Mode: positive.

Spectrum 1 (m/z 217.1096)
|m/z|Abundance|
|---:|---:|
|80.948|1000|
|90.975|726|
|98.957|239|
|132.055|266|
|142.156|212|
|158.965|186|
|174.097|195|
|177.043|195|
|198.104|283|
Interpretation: Likely inorganic or metal-containing ion. A better scan would help confirm this. Elutes at 541 s.

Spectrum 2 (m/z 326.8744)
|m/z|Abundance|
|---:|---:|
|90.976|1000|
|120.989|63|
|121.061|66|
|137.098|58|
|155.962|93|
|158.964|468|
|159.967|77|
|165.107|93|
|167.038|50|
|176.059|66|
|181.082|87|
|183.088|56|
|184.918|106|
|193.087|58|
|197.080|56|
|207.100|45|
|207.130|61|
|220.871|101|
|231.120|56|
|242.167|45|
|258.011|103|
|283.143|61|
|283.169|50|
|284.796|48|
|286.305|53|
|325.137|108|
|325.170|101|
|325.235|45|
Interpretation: Likely inorganic or metal-containing ion. A better scan would help confirm this. Elutes at 545 s.

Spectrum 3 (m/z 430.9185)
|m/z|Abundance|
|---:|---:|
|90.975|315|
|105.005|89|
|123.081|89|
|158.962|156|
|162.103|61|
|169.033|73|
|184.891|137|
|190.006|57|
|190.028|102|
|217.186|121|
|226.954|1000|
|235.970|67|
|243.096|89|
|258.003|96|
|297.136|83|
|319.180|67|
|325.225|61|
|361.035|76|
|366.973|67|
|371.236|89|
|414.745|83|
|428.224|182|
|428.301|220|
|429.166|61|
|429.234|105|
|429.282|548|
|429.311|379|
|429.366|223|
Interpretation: Likely inorganic or metal-containing ion. A better scan would help confirm this. Elutes at 559 s.

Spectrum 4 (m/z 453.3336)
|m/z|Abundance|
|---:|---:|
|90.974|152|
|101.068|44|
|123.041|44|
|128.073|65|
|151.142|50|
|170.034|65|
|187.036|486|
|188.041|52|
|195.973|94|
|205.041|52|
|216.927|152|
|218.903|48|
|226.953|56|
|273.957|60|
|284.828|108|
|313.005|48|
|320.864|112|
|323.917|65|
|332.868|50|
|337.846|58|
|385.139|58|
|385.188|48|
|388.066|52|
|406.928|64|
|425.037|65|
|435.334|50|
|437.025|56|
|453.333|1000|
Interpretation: Ion formula probably C28H46NaO3+. A better scan would help confirm this. Elutes at 548 s.

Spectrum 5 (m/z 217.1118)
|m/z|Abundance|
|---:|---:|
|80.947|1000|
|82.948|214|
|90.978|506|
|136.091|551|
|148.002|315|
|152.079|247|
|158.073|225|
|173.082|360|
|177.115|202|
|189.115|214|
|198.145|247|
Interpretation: Likely inorganic or metal-containing ion. A better scan would help confirm this. Elutes at 542 s.

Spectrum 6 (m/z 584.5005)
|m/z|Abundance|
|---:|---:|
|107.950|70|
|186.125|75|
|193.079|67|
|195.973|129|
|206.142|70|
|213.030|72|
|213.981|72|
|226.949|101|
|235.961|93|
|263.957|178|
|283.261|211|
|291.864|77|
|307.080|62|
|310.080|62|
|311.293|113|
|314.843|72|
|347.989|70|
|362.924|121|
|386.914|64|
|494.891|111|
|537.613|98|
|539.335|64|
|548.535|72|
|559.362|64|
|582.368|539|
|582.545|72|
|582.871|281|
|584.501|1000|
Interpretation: Ion formula C36H67NNaO3+; adduct and structure open. Another ion of the same compound would help confirm this. Elutes at 562 s.

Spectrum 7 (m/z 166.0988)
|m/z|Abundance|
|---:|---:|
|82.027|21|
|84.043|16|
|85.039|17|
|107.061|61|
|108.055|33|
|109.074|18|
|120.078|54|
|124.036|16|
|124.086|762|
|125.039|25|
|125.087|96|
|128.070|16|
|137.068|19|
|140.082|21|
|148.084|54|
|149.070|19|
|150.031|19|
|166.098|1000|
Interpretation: C8H12N3O+; most likely C8H11N3O as [M+H]+. No structure assigned. Elutes at 549 s.
Peak assignments: 166.098: precursor; 124.086: C6H10N3+; 108.055: C5H6N3+; 107.061: C6H7N2+
Candidates for C8H11N3O [M+H]+, with the chance of each: N-(2,4-diaminophenyl)acetamide, CC(=O)Nc1ccc(N)cc1N (0.06); CC(=O)Nc1ccc(C)c(N)n1 (in silico) (0.05); CC(=O)Nc1nc(N)ccc1C (in silico) (0.04); CC(=O)Nc1cc(C)cc(N)n1 (in silico) (0.04); none of these (0.81)

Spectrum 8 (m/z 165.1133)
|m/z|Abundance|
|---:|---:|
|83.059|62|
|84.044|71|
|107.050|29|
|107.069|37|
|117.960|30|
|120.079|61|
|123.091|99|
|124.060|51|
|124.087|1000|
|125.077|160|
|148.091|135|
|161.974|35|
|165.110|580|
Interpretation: Tentative formulas, best first: C8H13N4+ (48% of fragment height). Top candidate: [M+H]+ of C8H12N4. Assuming C8H13N4+: fragment formulas: 124.087 C6H10N3+, 123.091 C7H11N2+, 83.059 C4H7N2+. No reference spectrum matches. Elutes at 545 s.

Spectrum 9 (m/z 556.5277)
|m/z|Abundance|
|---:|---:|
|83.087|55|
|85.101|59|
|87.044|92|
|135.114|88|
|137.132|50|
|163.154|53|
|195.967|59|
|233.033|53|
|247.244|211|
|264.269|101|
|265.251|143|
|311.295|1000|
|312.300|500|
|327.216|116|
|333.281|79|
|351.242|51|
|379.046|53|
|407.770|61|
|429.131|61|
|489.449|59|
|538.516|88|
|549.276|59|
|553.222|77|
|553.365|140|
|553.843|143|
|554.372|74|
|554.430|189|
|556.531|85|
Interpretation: A weak lead: Cer 34:0;O3, C34H69NO4, [M+H]+. A better scan would help confirm this. Elutes at 562 s.
Peak assignments: 556.531: precursor; 538.516: C34H68NO3+; 311.295: C20H39O2+; 265.251: C18H33O+; 264.269: C18H34N+; 247.244: C18H31+; 137.132: C10H17+; 87.044: C4H7O2+; 85.101: C6H13+; 83.087: C6H11+

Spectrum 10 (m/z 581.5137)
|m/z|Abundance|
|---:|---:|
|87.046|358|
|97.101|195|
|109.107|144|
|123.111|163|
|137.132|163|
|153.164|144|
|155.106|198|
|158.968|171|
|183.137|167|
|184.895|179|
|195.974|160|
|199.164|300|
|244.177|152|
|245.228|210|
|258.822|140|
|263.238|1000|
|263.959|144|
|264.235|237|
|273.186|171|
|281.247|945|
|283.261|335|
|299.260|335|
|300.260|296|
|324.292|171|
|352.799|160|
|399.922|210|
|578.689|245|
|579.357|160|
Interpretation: Ion formula C36H69O5+; adduct and structure open. A better scan would help confirm this. Elutes at 545 s.

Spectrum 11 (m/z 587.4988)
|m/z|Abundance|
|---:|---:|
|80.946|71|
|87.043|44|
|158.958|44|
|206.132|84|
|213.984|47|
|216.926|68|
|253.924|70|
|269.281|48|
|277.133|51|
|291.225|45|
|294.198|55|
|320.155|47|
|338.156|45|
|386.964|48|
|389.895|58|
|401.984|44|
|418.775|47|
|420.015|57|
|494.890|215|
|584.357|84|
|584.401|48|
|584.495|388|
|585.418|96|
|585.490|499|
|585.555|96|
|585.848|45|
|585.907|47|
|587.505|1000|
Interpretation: Ion formula probably C36H68NaO4+. A better scan would help confirm this. Elutes at 562 s.

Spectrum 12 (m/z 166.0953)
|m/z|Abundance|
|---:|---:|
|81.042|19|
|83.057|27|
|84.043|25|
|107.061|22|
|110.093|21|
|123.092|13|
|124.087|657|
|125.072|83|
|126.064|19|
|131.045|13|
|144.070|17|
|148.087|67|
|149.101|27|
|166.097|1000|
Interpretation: Tentative formulas, best first: C6H13N3NaO+ (73% of fragment height). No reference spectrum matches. Elutes at 551 s.

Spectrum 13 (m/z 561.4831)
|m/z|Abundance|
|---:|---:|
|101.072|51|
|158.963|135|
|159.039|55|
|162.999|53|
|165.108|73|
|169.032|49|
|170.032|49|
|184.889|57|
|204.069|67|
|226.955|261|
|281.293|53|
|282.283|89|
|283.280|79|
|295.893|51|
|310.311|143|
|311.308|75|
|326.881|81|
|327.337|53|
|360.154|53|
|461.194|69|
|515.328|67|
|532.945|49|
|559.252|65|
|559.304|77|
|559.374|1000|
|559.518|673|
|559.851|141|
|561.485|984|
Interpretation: Ion formula probably C34H66NaO4+. Another ion of the same compound would help confirm this. Much of the strong signal is not assigned to this ion. Elutes at 551 s.

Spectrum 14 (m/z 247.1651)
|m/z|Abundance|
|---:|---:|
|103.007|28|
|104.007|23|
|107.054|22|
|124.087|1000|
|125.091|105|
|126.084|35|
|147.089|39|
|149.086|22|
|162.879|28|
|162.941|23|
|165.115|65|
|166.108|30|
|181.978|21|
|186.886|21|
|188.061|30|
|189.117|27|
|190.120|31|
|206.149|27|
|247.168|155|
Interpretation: The ion at 124.087 would be the monomer if this is a proton-bound dimer. Tentative formulas, best first: C11H23N2O4+ (53% of fragment height). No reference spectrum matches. Elutes at 553 s.

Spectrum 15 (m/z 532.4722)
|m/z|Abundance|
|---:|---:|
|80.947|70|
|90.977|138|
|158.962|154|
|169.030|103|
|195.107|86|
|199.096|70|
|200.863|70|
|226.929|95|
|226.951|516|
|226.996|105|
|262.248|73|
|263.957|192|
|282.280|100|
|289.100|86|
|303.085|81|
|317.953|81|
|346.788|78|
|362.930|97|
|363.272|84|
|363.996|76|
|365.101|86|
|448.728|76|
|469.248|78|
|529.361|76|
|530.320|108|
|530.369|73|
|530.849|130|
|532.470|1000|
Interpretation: Ion formula C32H63NNaO3+; adduct and structure open. Another ion of the same compound would help confirm this. Elutes at 552 s.

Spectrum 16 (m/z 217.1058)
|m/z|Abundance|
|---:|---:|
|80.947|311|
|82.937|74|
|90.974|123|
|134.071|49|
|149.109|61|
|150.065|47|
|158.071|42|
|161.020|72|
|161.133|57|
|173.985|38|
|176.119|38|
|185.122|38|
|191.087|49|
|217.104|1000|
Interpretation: Likely inorganic or metal-containing ion. A better scan would help confirm this. Elutes at 544 s.

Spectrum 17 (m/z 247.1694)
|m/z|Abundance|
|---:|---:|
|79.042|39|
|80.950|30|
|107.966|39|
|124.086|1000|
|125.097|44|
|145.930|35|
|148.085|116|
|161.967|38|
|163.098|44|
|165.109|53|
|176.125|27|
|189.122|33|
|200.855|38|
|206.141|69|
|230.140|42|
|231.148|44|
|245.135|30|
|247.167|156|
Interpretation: Ion formula probably C12H19N6+. A better scan would help confirm this. Elutes at 563 s.
Peak assignments: 247.167: precursor; 230.140: C12H16N5+; 206.141: C10H16N5+; 163.098: C8H11N4+; 148.085: C8H10N3+; 124.086: C6H10N3+

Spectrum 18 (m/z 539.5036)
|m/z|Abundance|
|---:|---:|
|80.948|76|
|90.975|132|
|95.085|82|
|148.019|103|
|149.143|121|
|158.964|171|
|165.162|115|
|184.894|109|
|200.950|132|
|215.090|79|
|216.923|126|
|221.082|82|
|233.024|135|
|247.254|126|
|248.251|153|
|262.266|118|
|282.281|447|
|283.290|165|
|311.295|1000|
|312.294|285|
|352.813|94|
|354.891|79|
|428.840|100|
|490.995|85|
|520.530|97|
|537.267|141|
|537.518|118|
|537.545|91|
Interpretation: Ion formula C34H67O4+; adduct and structure open. A better scan would help confirm this. Much of the strong signal is not assigned to this ion. Elutes at 559 s.

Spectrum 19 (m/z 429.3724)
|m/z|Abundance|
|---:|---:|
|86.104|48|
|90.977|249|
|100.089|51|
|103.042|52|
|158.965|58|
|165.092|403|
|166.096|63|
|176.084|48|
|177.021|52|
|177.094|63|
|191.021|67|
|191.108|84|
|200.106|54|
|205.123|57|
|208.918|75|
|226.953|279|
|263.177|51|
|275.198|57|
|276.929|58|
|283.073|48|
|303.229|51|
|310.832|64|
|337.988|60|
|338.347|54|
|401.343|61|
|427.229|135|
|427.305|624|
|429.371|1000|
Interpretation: Ion formula C29H49O2+; adduct and structure open. A better scan would help confirm this. Elutes at 546 s.

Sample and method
Organism or sample type: Homo sapiens
Instrument: impact
Study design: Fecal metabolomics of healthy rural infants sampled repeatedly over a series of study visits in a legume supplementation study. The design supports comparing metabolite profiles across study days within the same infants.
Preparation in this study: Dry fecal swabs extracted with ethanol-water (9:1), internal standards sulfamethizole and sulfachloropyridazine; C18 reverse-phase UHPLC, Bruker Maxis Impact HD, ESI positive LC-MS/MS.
Sample: clinical group: healthy; method: C18 reverse phase, ESI positive, Maxis Impact HD; material: feces; time: day 2; extract: ethanol-water (9:1)
Title: Malawi Legume Study
